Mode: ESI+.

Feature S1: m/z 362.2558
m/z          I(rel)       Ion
87.0441      100          C4H7O2+
291.1946     59           C18H27O3+ (loss of H9NO3)
81.0700      37           C6H9+
273.1847     36           C18H25O2+ (loss of H11NO4)
107.0855     31           C8H11+
137.0961     31           C9H13O+
309.2058     30           C18H29O4+ (loss of 2 H2O + NH3)
121.1012     27
95.0856      26           C7H11+
109.1011     24           C8H13+
-> Tentatively delta14-9-PhytoF, CCC(O)C=CC(O)C1CC(O)C(CCCCCCCC(=O)O)O1 or a related isomer (C18H32O6, [M+NH4]+). Estimated probability 0.57. tR 2.9 min.
Ranked candidates for C18H32O6 [M+NH4]+: delta14-10-PhytoF, CCC(O)C=CC1OC(C(O)CCCCCCCC(=O)O)CC1O, p=0.13; delta14-9-PhytoF, CCC(O)C=CC(O)C1CC(O)C(CCCCCCCC(=O)O)O1, p=0.09; delta10-13-PhytoF, CCC1OC(C(O)C=CC(O)CCCCCCCC(=O)O)CC1O, p=0.04; FA 18:2+4O, CCC(O)C1CC(O)C(C=CC(O)CCCCCCCC(=O)O)O1, p=0.04; not listed, p=0.70

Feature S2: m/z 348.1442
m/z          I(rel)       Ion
295.0957     100          C18H15O4+ (loss of 2 H2O + NH3)
277.2156     46
121.1011     33
135.1167     28           C10H15+
267.1010     27           C17H15O3+ (loss of CH7NO3)
296.0992     24
81.0700      24           C6H9+
295.2261     19
95.0854      18           C7H11+
93.0698      17           C7H9+
-> Ion C18H22NO6+, likely [M+NH4]+ of C18H18O6; structure open. Estimated probability 0.76. tR 2.9 min.

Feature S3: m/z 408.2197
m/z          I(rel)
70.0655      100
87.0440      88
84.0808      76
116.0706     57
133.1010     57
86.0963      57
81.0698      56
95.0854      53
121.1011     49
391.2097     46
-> Candidate ion formulas, none certain: C22H34NO4S+, score 0.52. The first would be C22H33NO4S as [M+H]+. If C22H34NO4S+: assigned ions: 133.1010 C10H13+, 116.0706 C5H10NO2+, 95.0854 C7H11+, 87.0440 C4H7O2+, 86.0963 C5H12N+, 84.0808 C5H10N+, 81.0698 C6H9+, 70.0655 C4H8N+. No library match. tR 2.9 min.

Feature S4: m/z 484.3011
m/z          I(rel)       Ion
484.3019     100          precursor
110.0713     45           C5H8N3+
140.0681     32
156.0768     25           C6H10N3O2+
101.0711     18           C4H9N2O+
438.2986     13           C23H40N3O5+ (loss of CH2O2)
72.0811      10           C4H10N+
84.0809      10           C5H10N+
86.0966      9            C5H12N+
116.0706     9            C5H10NO2+
-> Ion C24H42N3O7+, likely [M+H]+ of C24H41N3O7; structure open. This scan alone may not settle the call. Estimated probability 0.76. tR 2.9 min.

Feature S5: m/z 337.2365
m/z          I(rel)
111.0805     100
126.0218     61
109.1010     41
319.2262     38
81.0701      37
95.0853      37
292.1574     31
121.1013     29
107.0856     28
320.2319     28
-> Neutral losses: H2O to 319.2262. Small ions: 109.1010 C8H13+, 107.0856 C8H11+, 95.0853 C7H11+, 81.0701 C6H9+. No confident formula. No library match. tR 3.0 min.

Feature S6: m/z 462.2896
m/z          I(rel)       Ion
150.0584     100          C5H12NO2S+
133.0317     45           C5H9O2S+
104.0528     44           C4H10NS+
56.0500      12           C3H6N+
125.0961     6            C8H13O+
189.1123     5            C9H17O4+
151.0621     5
97.1012      5            C7H13+
71.0858      4
102.0550     4
-> Best ion formula, uncertain: C23H44NO6S+. Estimated probability 0.72. tR 3.0 min.

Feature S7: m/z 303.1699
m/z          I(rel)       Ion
180.1018     100          C10H14NO2+ (loss of C7H9NO)
124.0756     21           C7H10NO+ (loss of C10H13NO2)
181.1053     11
138.0912     4
303.1692     3            precursor
-> Best ion formula, uncertain: C17H23N2O3+. Estimated probability 0.53. tR 3.0 min.

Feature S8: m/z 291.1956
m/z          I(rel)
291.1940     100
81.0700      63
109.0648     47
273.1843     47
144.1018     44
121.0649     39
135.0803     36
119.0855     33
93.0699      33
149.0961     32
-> Neutral losses: H2O to 273.1843. Small ions: 119.0855 C9H11+, 93.0699 C7H9+, 81.0700 C6H9+. No confident formula. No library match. tR 3.0 min.

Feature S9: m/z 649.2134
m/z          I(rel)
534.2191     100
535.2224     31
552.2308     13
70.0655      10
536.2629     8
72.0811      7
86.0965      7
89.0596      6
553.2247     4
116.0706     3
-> Small ions: 89.0596 C4H9O2+, 86.0965 C5H12N+, 72.0811 C4H10N+, 70.0655 C4H8N+. No confident formula. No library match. tR 3.0 min.

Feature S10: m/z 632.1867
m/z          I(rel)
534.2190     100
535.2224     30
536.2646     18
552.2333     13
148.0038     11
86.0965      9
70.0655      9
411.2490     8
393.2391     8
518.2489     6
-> Neutral losses: SO3 to 552.2333. Small ions: 86.0965 C5H12N+, 70.0655 C4H8N+. No confident formula. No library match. tR 3.0 min.

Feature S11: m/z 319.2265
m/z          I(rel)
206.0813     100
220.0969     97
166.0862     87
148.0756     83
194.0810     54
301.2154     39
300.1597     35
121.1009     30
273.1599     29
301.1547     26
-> Composition C20H31O3+; not identified further. This scan alone may not settle the call. Some main peaks are unassigned, so the spectrum may be mixed. tR 3.0 min.

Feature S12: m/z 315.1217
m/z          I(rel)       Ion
133.0647     100          C9H9O+ (loss of C9H10O4)
149.0597     100          C9H9O2+ (loss of C9H10O3)
107.0491     60           C7H7O+
123.0439     29           C7H7O2+ (loss of C11H12O3)
279.1012     23           C18H15O3+ (loss of 2 H2O)
297.1111     22           C18H17O4+ (loss of H2O)
145.0646     11           C10H9O+ (loss of C8H10O4)
150.0630     9
165.0546     9            C9H9O3+ (loss of C9H10O2)
134.0679     9
-> Tentatively 6-Hydroxyenterolactone, O=C1OCC(Cc2cccc(O)c2)C1Cc1cc(O)ccc1O or a related isomer (C18H18O5, [M+H]+). Class: Furanoid lignans. Estimated probability 0.52. tR 3.0 min.
Ranked candidates for C18H18O5 [M+H]+: 5-Hydroxyenterolactone, O=C1OCC(Cc2cccc(O)c2)C1Cc1cc(O)cc(O)c1, p=0.26; 4'-Hydroxyenterolactone, O=C1OCC(Cc2ccc(O)c(O)c2)C1Cc1cccc(O)c1, p=0.10; 4-Hydroxyenterolactone, O=C1OCC(Cc2cccc(O)c2)C1Cc1ccc(O)c(O)c1, p=0.08; 6'-Hydroxyenterolactone, O=C1OCC(Cc2cc(O)ccc2O)C1Cc1cccc(O)c1, p=0.04; 6-Hydroxyenterolactone, O=C1OCC(Cc2cccc(O)c2)C1Cc1cc(O)ccc1O, p=0.04; not listed, p=0.48

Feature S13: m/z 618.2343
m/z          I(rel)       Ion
148.0038     100
395.2555     21
502.2591     18
520.2700     17           C26H43NNaO6S+ (loss of H2O4S)
484.2490     14
396.2581     6
538.2794     6            C26H45NNaO7S+ (loss of SO3)
503.2623     6
521.2741     6
537.2695     5
-> Tentatively 3-Sulfocholyltaurine, CC(CCC(=O)NCCS(=O)(=O)O)C1CCC2C3C(O)CC4CC(OS(=O)(=O)O)CCC4(C)C3CC(O)C12C or a related isomer (C26H45NO10S2, [M+Na]+). Estimated probability 0.52. tR 3.0 min.
Ranked candidates for C26H45NO10S2 [M+Na]+: 3-Sulfocholyltaurine, CC(CCC(=O)NCCS(=O)(=O)O)C1CCC2C3C(O)CC4CC(OS(=O)(=O)O)CCC4(C)C3CC(O)C12C, p=0.14; CC(CCC(=O)NCCS(=O)(=O)O)C1CCC2C3C(OS(=O)(=O)O)CC4CC(O)CCC4(C)C3CC(O)C12C, p=0.09; CC(CCC(=O)NCCS(=O)(=O)O)C1CCC2C3C(OS(=O)(=O)O)C(O)C4CC(O)CCC4(C)C3CCC12C, p=0.07; not listed, p=0.70

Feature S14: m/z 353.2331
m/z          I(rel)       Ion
227.1065     100
229.1223     95
123.1168     36           C9H15+
335.2204     35           C20H31O4+ (loss of H2O)
81.0700      31           C6H9+
109.1012     28           C8H13+
95.0855      27           C7H11+
228.1098     22
119.0853     22           C9H11+
121.1009     21
-> Ion C20H33O5+, likely [M+H]+ of C20H32O5; structure open. This scan alone may not settle the call. Estimated probability 0.86. tR 3.1 min.

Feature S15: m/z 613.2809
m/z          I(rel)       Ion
462.2669     100
337.2520     49
126.0218     43           C2H8NO3S+
463.2701     30
480.2772     28
319.2415     22
209.1323     17
227.1431     17           C16H19O+
498.2880     15           C23H48NO6S2+ (loss of C3HNO4)
208.0636     14           C7H14NO4S+
-> Tentatively 3-Sulfocholyltaurine, CC(CCC(=O)NCCS(=O)(=O)O)C1CCC2C3C(O)CC4CC(OS(=O)(=O)O)CCC4(C)C3CC(O)C12C or a related isomer (C26H45NO10S2, [M+NH4]+). Class: Steroids and steroid derivatives. Estimated probability 0.52. tR 3.1 min.
Ranked candidates for C26H45NO10S2 [M+NH4]+: 3-Sulfocholyltaurine, CC(CCC(=O)NCCS(=O)(=O)O)C1CCC2C3C(O)CC4CC(OS(=O)(=O)O)CCC4(C)C3CC(O)C12C, p=0.28; CC(CCC(=O)NCCS(=O)(=O)O)C1CCC2C3C(OS(=O)(=O)O)CC4CC(O)CCC4(C)C3CC(O)C12C, p=0.14; CC(CCC(=O)NCCS(=O)(=O)O)C1CCC2C3C(O)CC4CC(O)CCC4(C)C3CC(OS(=O)(=O)O)C12C (in silico), p=0.03; not listed, p=0.55

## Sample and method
Organism: Mus musculus
MS platform: Q Exactive
Preparation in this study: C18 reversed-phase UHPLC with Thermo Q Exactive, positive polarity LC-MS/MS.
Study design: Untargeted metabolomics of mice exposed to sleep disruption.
Sample metadata: treatment: sleep disruption (group not specified); strain: C57BL/6N; method: C18 reversed-phase UHPLC, positive mode, Q Exactive
Title: ONR MouseStudy
